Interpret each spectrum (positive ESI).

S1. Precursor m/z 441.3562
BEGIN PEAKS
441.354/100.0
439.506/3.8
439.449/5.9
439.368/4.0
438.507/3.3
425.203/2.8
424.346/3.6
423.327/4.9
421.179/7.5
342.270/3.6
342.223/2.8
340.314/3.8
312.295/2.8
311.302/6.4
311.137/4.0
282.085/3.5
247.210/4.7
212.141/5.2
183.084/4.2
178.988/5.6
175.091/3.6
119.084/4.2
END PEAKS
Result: Ion formula probably C26H49O5+. This scan alone may not settle the call. It comes off at 477 s.

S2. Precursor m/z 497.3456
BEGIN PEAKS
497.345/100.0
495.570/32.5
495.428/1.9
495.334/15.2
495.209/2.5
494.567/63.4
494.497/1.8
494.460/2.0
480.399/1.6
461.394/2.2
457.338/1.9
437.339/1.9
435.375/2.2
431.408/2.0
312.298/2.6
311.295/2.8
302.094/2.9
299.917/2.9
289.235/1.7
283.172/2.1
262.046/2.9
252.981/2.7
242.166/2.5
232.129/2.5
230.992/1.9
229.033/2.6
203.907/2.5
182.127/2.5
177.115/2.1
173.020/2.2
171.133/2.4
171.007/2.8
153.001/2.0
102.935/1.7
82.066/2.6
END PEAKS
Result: Ion formula probably C28H49O7+. This scan alone may not settle the call. It comes off at 481 s.

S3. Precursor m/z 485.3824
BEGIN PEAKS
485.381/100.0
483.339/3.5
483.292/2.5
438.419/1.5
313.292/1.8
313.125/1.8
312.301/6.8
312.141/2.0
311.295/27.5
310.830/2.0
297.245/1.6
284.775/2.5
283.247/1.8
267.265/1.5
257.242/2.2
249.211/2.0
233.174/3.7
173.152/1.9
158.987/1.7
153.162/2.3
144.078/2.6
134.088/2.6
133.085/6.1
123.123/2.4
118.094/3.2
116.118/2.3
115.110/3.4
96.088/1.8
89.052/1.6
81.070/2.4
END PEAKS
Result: Ion formula probably C28H53O6+. Estimated probability 0.57. It comes off at 477 s.
Candidates for C28H52O6 [M+H]+, with the chance of each: C=C(C)C(=O)OCCOCCOCCOC(=O)CCCCCCCCCCCCCCCCC: 7%; CC(C)CCCCCCCCOC(=O)OC1CCCCC1OC(=O)OCCCCCCC(C)C: 5%; CC(C)CCCCCCCCCOC(=O)OC1CCCCC1OC(=O)OCCCCCC(C)C: 5%; CC(C)CCCCCCCCCCOC(=O)OC1CCCCC1OC(=O)OCCCCC(C)C: 5%; CC(C)CCCCCCCCOC(=O)OC1CCC(OC(=O)OCCCCCCC(C)C)CC1: 5%; other: 73%
Peak assignments: 485.381 C28H53O6+ (precursor); 311.295 C20H39O2+; 233.174 C12H25O4+; 173.152 C10H21O2+; 115.110 C7H15O+; 81.070 C6H9+

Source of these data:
Organism or sample type: Homo sapiens
Instrument: maXis
Study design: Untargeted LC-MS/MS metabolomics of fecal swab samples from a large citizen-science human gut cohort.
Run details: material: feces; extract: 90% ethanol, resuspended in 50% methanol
Title: AmericanGut3K dataset
